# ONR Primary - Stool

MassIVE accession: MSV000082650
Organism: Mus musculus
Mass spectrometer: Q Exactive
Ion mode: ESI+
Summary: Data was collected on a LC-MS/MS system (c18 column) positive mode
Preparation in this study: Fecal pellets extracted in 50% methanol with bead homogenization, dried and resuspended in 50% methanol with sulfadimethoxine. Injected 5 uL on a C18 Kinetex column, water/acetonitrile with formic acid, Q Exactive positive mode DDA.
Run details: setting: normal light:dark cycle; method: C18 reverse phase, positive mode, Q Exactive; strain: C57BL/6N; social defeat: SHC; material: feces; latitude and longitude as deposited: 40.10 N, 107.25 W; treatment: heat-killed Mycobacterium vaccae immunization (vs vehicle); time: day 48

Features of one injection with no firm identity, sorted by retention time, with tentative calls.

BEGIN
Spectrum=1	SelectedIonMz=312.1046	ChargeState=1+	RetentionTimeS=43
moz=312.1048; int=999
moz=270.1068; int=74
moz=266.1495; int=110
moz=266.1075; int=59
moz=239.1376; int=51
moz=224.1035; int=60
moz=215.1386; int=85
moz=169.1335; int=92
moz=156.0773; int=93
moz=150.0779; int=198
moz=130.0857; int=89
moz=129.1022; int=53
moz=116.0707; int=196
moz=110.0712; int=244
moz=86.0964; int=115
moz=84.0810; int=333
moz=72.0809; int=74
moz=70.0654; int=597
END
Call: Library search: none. No formula scored well. By mass alone: 116.0707 C5H10NO2+, 110.0712 C5H8N3+, 86.0964 C5H12N+, 84.0810 C5H10N+, 72.0809 C4H10N+, 70.0654 C4H8N+. Often a marker: 110.0712 (histidine immonium), 86.0964 (leucine or isoleucine immonium), 84.0810 (lysine or pipecolate immonium); isomers are possible.

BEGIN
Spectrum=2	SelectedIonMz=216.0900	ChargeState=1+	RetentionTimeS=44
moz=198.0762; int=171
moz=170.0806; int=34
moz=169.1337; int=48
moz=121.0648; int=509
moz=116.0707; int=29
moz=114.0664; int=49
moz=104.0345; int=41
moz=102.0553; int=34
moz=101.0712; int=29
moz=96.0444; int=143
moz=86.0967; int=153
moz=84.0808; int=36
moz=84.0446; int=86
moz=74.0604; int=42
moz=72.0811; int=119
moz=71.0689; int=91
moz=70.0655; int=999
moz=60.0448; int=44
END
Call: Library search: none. No formula scored well. By mass alone: 121.0648 C8H9O+, 96.0444 C5H6NO+, 86.0967 C5H12N+, 84.0446 C4H6NO+, 72.0811 C4H10N+, 70.0655 C4H8N+. Often a marker: 86.0967 (leucine or isoleucine immonium), 70.0655 (proline immonium); isomers are possible.

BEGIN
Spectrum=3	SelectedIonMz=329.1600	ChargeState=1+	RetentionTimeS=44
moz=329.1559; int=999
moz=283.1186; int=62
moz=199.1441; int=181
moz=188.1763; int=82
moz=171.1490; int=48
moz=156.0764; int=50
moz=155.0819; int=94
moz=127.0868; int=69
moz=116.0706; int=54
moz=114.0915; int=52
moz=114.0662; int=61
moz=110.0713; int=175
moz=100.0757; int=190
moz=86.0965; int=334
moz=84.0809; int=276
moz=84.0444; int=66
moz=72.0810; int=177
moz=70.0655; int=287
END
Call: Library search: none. Tentative formulas, best first: C17H21N4O3+ (87% of fragment height). Losses from the precursor: C2H6O to 283.1186. By mass alone: 156.0764 C6H10N3O2+, 127.0868 C6H11N2O+, 116.0706 C5H10NO2+, 114.0915 C6H12NO+, 114.0662 C4H8N3O+, 110.0713 C5H8N3+, 100.0757 C5H10NO+, 86.0965 C5H12N+, 84.0809 C5H10N+, 84.0444 C4H6NO+, 72.0810 C4H10N+, 70.0655 C4H8N+. Often a marker: 110.0713 (histidine immonium), 86.0965 (leucine or isoleucine immonium), 84.0809 (lysine or pipecolate immonium); isomers are possible.

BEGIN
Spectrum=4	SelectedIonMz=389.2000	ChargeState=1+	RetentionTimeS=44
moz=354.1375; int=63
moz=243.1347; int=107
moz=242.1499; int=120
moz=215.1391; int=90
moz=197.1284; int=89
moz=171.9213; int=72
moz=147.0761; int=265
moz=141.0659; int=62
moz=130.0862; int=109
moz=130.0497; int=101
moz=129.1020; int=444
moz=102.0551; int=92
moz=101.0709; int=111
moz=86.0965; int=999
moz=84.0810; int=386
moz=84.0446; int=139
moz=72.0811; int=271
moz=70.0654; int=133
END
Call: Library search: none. No formula scored well. By mass alone: 147.0761 C5H11N2O3+, 141.0659 C6H9N2O2+, 130.0862 C6H12NO2+, 130.0497 C5H8NO3+, 102.0551 C4H8NO2+, 101.0709 C4H9N2O+, 86.0965 C5H12N+, 84.0810 C5H10N+, 84.0446 C4H6NO+, 72.0811 C4H10N+, 70.0654 C4H8N+. Often a marker: 86.0965 (leucine or isoleucine immonium), 84.0810 (lysine or pipecolate immonium); isomers are possible.

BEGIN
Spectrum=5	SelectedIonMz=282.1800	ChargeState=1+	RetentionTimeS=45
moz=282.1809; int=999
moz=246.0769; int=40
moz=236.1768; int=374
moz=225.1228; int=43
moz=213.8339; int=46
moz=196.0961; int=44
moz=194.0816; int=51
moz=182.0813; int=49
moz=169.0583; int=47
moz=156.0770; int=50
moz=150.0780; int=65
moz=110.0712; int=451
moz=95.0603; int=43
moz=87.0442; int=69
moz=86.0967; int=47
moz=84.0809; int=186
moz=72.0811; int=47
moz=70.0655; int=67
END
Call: Likely 3-(1H-imidazol-5-yl)-2-(octanoylamino)propanoic acid, CCCCCCCC(=O)NC(Cc1cnc[nH]1)C(=O)O or a close isomer (C14H23N3O3, [M+H]+). Confidence 0.74.
Peaks:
- 70.0655: C4H8N+
- 72.0811: C4H10N+
- 84.0809: C5H10N+
- 86.0967: C5H12N+
- 87.0442: C4H7O2+
- 95.0603: C5H7N2+
- 110.0712: C5H8N3+
- 150.0780: C8H10N2O+•
- 156.0770: C6H10N3O2+
- 182.0813: C9H12NO3+
- 194.0816: C10H12NO3+ loss of C4H12N2
- 196.0961: C10H14NO3+ loss of C4H10N2
- 225.1228: C11H17N2O3+ loss of C3H7N
- 236.1768: C13H22N3O+ loss of CH2O2
- 282.1809: precursor
Possible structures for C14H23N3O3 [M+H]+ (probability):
- 3-(1H-imidazol-5-yl)-2-(octanoylamino)propanoic acid, CCCCCCCC(=O)NC(Cc1cnc[nH]1)C(=O)O 0.20
- not listed 0.80

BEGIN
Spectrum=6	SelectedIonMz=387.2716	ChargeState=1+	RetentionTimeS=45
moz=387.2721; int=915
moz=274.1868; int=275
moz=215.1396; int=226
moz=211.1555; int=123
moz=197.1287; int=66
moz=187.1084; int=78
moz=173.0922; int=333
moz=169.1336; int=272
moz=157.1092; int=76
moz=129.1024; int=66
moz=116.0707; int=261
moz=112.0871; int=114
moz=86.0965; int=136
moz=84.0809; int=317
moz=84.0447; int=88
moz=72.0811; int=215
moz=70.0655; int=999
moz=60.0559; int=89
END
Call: Likely formula C17H34N6O4 ([M+H]+, ion C17H35N6O4+). This scan alone may not settle the call. Confidence 0.88.
Peaks:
- 70.0655: C4H8N+
- 72.0811: C4H10N+
- 84.0447: C4H6NO+
- 84.0809: C5H10N+
- 86.0965: C5H12N+
- 112.0871: C5H10N3+
- 116.0707: C5H10NO2+
- 129.1024: C6H13N2O+
- 157.1092: C6H13N4O+
- 169.1336: C9H17N2O+
- 173.0922: C7H13N2O3+
- 187.1084: C8H15N2O3+
- 197.1287: C10H17N2O2+
- 211.1555: C10H19N4O+
- 215.1396: C10H19N2O3+
- 274.1868: C11H24N5O3+
- 387.2721: precursor

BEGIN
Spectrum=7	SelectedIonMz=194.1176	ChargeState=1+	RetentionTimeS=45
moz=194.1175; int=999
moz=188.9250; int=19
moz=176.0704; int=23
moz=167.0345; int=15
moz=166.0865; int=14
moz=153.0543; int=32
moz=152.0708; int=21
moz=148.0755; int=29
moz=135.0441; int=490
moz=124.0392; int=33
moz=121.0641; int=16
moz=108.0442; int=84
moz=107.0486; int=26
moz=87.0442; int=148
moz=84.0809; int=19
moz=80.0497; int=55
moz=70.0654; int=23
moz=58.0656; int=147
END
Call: Tentatively (4-carboxyphenyl)methyl-trimethylazanium, C[N+](C)(C)Cc1ccc(C(=O)O)cc1 (C11H16NO2, [M]+). Confidence 0.52.
Peaks:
- 58.0656: C3H8N+
- 70.0654: C4H8N+
- 80.0497: C5H6N+
- 87.0442: C4H7O2+
- 107.0486: C7H7O+ loss of C4H9NO
- 108.0442: C6H6NO+ loss of C5H10O
- 124.0392: C6H6NO2+ loss of C5H10
- 135.0441: C8H7O2+ loss of C3H9N
- 148.0755: C9H10NO+ loss of C2H6O
- 152.0708: C8H10NO2+ loss of C3H6
- 194.1175: precursor
Possible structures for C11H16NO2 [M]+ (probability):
- (4-carboxyphenyl)methyl-trimethylazanium, C[N+](C)(C)Cc1ccc(C(=O)O)cc1 0.52
- (3-carboxyphenyl)methyl-trimethylazanium, C[N+](C)(C)Cc1cccc(C(=O)O)c1 0.06
- not listed 0.42

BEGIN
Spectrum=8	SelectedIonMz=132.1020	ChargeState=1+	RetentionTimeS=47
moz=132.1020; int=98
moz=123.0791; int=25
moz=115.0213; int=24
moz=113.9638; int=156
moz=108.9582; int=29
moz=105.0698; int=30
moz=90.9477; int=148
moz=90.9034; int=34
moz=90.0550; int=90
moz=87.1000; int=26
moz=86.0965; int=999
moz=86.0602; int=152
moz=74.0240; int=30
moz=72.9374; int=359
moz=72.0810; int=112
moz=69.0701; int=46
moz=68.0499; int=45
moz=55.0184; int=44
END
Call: [M+H]+ of C6H13NO2; a weak lead is Leucine, CC(C)CC(N)C(=O)O or something close to it. Confidence 0.58.
Peaks:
- 55.0184: C3H3O+ loss of C3H11NO
- 68.0499: C4H6N+ loss of C2H8O2
- 69.0701: C5H9+ loss of CH5NO2
- 72.0810: C4H10N+ loss of C2H4O2
- 86.0602: C4H8NO+ loss of C2H6O
- 86.0965: C5H12N+ loss of CH2O2
- 90.0550: C3H8NO2+ loss of C3H6
- 132.1020: precursor
Possible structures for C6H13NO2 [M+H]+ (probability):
- Leucine, CC(C)CC(N)C(=O)O 0.58
- Isoleucine, CCC(C)C(N)C(=O)O 0.08
- not listed 0.34

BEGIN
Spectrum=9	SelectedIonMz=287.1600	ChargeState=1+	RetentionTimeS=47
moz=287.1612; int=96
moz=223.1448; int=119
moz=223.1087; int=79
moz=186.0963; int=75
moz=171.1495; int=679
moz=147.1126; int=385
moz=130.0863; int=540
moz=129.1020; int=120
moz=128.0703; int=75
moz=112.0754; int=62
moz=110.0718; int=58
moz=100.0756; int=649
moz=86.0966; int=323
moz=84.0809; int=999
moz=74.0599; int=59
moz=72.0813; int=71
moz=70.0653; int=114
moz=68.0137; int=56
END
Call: Likely formula C13H22N2O5 ([M+H]+, ion C13H23N2O5+). Confidence 0.73.
Peaks:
- 68.0137: C3H2NO+
- 70.0653: C4H8N+
- 72.0813: C4H10N+
- 74.0599: C3H8NO+
- 84.0809: C5H10N+
- 86.0966: C5H12N+
- 100.0756: C5H10NO+
- 112.0754: C6H10NO+
- 128.0703: C6H10NO2+
- 129.1020: C6H13N2O+
- 130.0863: C6H12NO2+
- 147.1126: C6H15N2O2+
- 171.1495: C9H19N2O+
- 223.1087: C11H15N2O3+ loss of C2H8O2
- 223.1448: C12H19N2O2+ loss of CH2O2 + H2O
- 287.1612: precursor
Possible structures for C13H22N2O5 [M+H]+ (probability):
- COC(=O)NC(C(=O)N1C(C)CCC1C(=O)O)C(C)C 0.13
- not listed 0.87

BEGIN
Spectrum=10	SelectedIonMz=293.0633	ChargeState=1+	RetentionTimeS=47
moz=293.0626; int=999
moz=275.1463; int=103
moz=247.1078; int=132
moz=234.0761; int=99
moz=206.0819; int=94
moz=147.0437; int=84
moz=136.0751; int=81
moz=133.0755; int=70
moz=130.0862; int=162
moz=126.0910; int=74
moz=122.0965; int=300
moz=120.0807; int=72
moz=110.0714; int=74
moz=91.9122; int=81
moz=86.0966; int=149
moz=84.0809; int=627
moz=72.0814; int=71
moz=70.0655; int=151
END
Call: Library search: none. No formula scored well. By mass alone: 86.0966 C5H12N+, 84.0809 C5H10N+, 72.0814 C4H10N+, 70.0655 C4H8N+. Often a marker: 86.0966 (leucine or isoleucine immonium), 84.0809 (lysine or pipecolate immonium), 70.0655 (proline immonium); isomers are possible.

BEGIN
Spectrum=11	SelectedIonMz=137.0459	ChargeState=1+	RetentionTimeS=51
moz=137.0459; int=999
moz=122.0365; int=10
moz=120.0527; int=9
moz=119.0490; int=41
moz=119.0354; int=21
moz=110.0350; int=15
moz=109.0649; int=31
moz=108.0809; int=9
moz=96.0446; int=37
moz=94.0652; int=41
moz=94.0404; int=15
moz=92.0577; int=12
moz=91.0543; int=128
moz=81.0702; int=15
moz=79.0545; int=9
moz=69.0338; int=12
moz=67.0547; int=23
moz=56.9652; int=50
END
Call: Best ion formula, uncertain: C5H5N4O+.

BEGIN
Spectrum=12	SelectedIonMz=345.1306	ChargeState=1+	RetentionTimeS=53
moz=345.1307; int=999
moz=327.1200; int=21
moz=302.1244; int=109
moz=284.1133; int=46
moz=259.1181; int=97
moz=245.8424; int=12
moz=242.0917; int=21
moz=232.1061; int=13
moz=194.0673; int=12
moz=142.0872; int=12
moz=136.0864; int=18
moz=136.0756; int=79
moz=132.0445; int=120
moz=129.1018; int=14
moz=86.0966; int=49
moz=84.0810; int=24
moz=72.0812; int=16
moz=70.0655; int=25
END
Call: Best ion formula, uncertain: C14H21N2O8+. This spectrum alone may not be enough to confirm it. Confidence 0.60.
Peaks:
- 70.0655: C4H8N+
- 72.0812: C4H10N+
- 84.0810: C5H10N+
- 86.0966: C5H12N+
- 129.1018: C6H13N2O+
- 132.0445: C8H6NO+
- 136.0756: C8H10NO+
- 142.0872: C7H12NO2+
- 259.1181: C12H19O6+ loss of C2H2N2O2
- 284.1133: C13H18NO6+ loss of CH3NO2
- 302.1244: C13H20NO7+ loss of HNCO
- 327.1200: C14H19N2O7+ loss of H2O
- 345.1307: precursor
Possible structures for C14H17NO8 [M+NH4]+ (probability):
- Acetaminophen glucuronide, CC(=O)Nc1ccc(OC2OC(C(=O)O)C(O)C(O)C2O)cc1 0.53
- not listed 0.47

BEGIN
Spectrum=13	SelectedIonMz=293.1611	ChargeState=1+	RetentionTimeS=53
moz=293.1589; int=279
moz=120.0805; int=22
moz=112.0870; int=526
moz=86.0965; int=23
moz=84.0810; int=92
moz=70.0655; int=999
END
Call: Best ion formula, uncertain: C14H21N4O3+. Confidence 0.58.
Peaks:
- 70.0655: C4H8N+
- 84.0810: C5H10N+
- 112.0870: C5H10N3+
- 293.1589: precursor

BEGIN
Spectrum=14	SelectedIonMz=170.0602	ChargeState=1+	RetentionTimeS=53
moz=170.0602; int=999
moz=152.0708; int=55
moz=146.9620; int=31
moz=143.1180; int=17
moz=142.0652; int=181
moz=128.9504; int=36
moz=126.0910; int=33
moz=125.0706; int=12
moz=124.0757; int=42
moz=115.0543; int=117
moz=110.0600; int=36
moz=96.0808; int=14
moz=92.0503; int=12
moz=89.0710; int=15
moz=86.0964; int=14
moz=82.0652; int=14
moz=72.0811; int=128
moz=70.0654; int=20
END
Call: The ion is C11H8NO+. Possibly formed in the source.

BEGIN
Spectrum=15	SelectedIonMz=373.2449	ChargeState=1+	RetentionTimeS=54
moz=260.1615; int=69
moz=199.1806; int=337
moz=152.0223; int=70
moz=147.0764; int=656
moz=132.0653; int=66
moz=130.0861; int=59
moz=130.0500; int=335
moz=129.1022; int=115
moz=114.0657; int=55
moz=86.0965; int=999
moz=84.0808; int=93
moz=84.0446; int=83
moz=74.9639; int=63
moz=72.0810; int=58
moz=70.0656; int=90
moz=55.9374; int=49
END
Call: [M+H]+ of C17H32N4O5; a weak lead is Ile-Ile-Gln, CCC(C)C(N)C(=O)NC(C(=O)NC(CCC(N)=O)C(=O)O)C(C)CC or something close to it. Confidence 0.52.
Peaks:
- 70.0656: C4H8N+
- 72.0810: C4H10N+
- 84.0446: C4H6NO+
- 84.0808: C5H10N+
- 86.0965: C5H12N+
- 114.0657: C4H8N3O+
- 129.1022: C6H13N2O+
- 130.0500: C5H8NO3+
- 130.0861: C6H12NO2+
- 132.0653: C5H10NO3+
- 147.0764: C5H11N2O3+
- 199.1806: C11H23N2O+
- 260.1615: C11H22N3O4+
Possible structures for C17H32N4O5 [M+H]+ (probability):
- Ile-Ile-Gln, CCC(C)C(N)C(=O)NC(C(=O)NC(CCC(N)=O)C(=O)O)C(C)CC 0.12
- Ile-Leu-Gln, CCC(C)C(N)C(=O)NC(CC(C)C)C(=O)NC(CCC(N)=O)C(=O)O 0.04
- Leu-Leu-Gln, CC(C)CC(N)C(=O)NC(CC(C)C)C(=O)NC(CCC(N)=O)C(=O)O 0.03
- not listed 0.81

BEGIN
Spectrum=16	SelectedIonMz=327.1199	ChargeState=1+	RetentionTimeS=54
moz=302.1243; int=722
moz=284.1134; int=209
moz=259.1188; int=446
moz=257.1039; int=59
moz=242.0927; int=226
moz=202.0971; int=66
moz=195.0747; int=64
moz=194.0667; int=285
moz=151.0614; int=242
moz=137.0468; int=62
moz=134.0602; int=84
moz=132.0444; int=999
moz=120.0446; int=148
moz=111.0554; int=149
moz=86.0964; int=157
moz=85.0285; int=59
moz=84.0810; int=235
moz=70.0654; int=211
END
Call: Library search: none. No formula scored well. Losses from the precursor: HNCO to 284.1134. By mass alone: 151.0614 C6H7N4O+, 111.0554 C5H7N2O+, 86.0964 C5H12N+, 85.0285 C4H5O2+, 84.0810 C5H10N+, 70.0654 C4H8N+. Often a marker: 86.0964 (leucine or isoleucine immonium), 84.0810 (lysine or pipecolate immonium), 70.0654 (proline immonium); isomers are possible.

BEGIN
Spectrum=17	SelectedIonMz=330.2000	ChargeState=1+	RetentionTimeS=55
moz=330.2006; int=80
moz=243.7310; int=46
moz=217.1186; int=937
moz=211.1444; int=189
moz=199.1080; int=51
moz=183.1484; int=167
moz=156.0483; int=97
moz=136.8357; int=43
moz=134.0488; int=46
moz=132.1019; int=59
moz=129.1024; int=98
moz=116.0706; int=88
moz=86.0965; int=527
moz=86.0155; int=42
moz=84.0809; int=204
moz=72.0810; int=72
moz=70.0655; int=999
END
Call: [M+H]+ of C15H27N3O5; a weak lead is Ile-Pro-Thr, CCC(C)C(N)C(=O)N1CCCC1C(=O)NC(C(=O)O)C(C)O or something close to it. Confidence 0.60.
Peaks:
- 70.0655: C4H8N+
- 72.0810: C4H10N+
- 84.0809: C5H10N+
- 86.0965: C5H12N+
- 116.0706: C5H10NO2+
- 129.1024: C6H13N2O+
- 132.1019: C6H14NO2+
- 183.1484: C10H19N2O+
- 199.1080: C9H15N2O3+
- 211.1444: C11H19N2O2+
- 217.1186: C9H17N2O4+
- 330.2006: precursor
Possible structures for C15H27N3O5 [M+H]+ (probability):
- Ile-Pro-Thr, CCC(C)C(N)C(=O)N1CCCC1C(=O)NC(C(=O)O)C(C)O 0.60
- Leu-Pro-Thr, CC(C)CC(N)C(=O)N1CCCC1C(=O)NC(C(=O)O)C(C)O 0.12
- not listed 0.28

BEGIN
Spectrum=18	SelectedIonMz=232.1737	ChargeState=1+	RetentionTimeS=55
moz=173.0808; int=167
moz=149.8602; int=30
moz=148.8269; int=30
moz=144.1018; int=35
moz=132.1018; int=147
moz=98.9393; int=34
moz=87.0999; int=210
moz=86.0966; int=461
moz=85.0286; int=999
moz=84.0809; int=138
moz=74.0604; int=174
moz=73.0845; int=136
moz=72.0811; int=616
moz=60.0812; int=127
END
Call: [M+H]+ of C11H22N2O3; a weak lead is H-Ile-Val-OH, CCC(C)C(N)C(=O)NC(C(=O)O)C(C)C or something close to it. Likely class: Carboxylic acids and derivatives. What was isolated is the M+1 isotope of that ion. Confidence 0.55.

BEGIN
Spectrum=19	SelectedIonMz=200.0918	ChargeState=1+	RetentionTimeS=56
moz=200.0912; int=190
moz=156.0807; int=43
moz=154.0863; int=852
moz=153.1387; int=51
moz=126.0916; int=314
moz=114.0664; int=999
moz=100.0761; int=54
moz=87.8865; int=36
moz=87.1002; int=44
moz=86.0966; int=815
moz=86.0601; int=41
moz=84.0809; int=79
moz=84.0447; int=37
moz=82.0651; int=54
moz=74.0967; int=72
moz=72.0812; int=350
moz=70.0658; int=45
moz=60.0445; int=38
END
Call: The ion is C9H14NO4+. Confidence 0.99.
Peaks:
- 70.0658: C4H8N+
- 72.0812: C4H10N+
- 82.0651: C5H8N+
- 84.0809: C5H10N+
- 86.0601: C4H8NO+
- 86.0966: C5H12N+
- 100.0761: C5H10NO+
- 126.0916: C7H12NO+ loss of C2H2O3
- 154.0863: C8H12NO2+ loss of CH2O2
- 200.0912: precursor

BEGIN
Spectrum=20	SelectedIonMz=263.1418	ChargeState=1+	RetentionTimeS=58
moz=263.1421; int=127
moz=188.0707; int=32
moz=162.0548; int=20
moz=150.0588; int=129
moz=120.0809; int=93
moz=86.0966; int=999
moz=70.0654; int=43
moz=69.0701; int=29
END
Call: Likely formula C11H22N2O3S ([M+H]+, ion C11H23N2O3S+). Confidence 0.92.
Peaks:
- 70.0654: C4H8N+
- 86.0966: C5H12N+
- 120.0809: C8H10N+
- 150.0588: C5H12NO2S+
- 263.1421: precursor
Possible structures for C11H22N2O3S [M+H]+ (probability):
- Leu-met, CSCCC(NC(=O)C(N)CC(C)C)C(=O)O 0.17
- H-Ile-Met-OH, CCC(C)C(N)C(=O)NC(CCSC)C(=O)O 0.07
- not listed 0.76

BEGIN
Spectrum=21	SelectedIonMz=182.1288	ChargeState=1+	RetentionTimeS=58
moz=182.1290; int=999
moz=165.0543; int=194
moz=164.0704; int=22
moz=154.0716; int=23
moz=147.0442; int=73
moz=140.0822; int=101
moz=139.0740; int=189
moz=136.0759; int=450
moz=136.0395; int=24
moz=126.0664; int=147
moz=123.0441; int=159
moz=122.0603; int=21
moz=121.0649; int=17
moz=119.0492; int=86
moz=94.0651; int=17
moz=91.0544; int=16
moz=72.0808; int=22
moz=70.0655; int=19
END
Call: Best ion formula, uncertain: C9H16N3O+. Confidence 0.79.
Peaks:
- 70.0655: C4H8N+
- 72.0808: C4H10N+
- 122.0603: C7H8NO+ loss of C2H8N2
- 126.0664: C5H8N3O+ loss of C4H8
- 136.0759: C8H10NO+ loss of CH6N2
- 139.0740: C6H9N3O+•
- 140.0822: C6H10N3O+ loss of C3H6
- 182.1290: precursor

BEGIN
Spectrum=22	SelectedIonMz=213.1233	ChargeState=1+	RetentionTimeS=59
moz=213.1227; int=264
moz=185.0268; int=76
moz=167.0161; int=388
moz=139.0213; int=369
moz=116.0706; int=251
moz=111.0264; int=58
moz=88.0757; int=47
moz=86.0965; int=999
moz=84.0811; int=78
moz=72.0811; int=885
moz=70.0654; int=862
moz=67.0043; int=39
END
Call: Likely formula C10H16N2O3 ([M+H]+, ion C10H17N2O3+). Confidence 0.73.
Peaks:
- 70.0654: C4H8N+
- 72.0811: C4H10N+
- 84.0811: C5H10N+
- 86.0965: C5H12N+
- 88.0757: C4H10NO+
- 116.0706: C5H10NO2+ loss of C5H7NO
- 213.1227: precursor
Possible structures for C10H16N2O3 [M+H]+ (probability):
- Pro-Pro, O=C(O)C1CCCN1C(=O)C1CCCN1 0.48
- not listed 0.52

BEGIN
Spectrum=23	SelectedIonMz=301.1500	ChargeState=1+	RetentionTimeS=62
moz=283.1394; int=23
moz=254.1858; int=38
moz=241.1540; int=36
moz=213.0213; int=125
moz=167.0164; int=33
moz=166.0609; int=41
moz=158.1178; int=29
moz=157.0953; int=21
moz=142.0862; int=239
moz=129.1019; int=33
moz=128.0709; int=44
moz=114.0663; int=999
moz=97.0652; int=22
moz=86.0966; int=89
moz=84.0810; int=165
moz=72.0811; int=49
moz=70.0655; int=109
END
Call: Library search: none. Tentative formulas, best first: C12H21N4O5+ (78% of fragment height). The first would be C12H20N4O5 as [M+H]+. Assuming C12H21N4O5+: fragment formulas: 166.0609 C7H8N3O2+, 142.0862 C7H12NO2+, 128.0709 C6H10NO2+, 114.0663 C4H8N3O+, 86.0966 C5H12N+, 84.0810 C5H10N+, 72.0811 C4H10N+, 70.0655 C4H8N+.

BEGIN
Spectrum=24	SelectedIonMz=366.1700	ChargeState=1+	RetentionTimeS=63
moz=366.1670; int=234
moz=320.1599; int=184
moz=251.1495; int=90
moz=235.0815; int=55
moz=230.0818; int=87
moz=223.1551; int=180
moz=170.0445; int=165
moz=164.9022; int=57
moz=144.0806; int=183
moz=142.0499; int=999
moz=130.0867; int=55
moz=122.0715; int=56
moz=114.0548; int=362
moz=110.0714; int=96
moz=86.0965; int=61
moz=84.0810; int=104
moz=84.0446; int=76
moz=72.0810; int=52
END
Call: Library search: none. No formula scored well. By mass alone: 144.0806 C10H10N+, 142.0499 C6H8NO3+, 130.0867 C6H12NO2+, 114.0548 C5H8NO2+, 110.0714 C5H8N3+, 86.0965 C5H12N+, 84.0810 C5H10N+, 84.0446 C4H6NO+, 72.0810 C4H10N+.

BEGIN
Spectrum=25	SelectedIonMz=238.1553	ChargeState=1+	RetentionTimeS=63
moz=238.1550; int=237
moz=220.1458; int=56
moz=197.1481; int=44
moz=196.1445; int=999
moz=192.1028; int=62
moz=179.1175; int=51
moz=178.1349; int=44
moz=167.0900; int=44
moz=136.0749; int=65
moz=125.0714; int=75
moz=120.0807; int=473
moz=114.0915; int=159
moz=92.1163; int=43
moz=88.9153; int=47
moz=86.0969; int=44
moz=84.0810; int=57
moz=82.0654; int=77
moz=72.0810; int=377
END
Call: Likely formula C12H19N3O2 ([M+H]+, ion C12H20N3O2+). Confidence 0.76.
Peaks:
- 72.0810: C4H10N+
- 82.0654: C5H8N+
- 84.0810: C5H10N+
- 86.0969: C5H12N+
- 114.0915: C6H12NO+
- 120.0807: C8H10N+
- 125.0714: C6H9N2O+
- 136.0749: C8H10NO+
- 179.1175: C10H15N2O+ loss of C2H5NO
- 192.1028: C11H14NO2+ loss of CH6N2
- 196.1445: C10H18N3O+ loss of C2H2O
- 238.1550: precursor
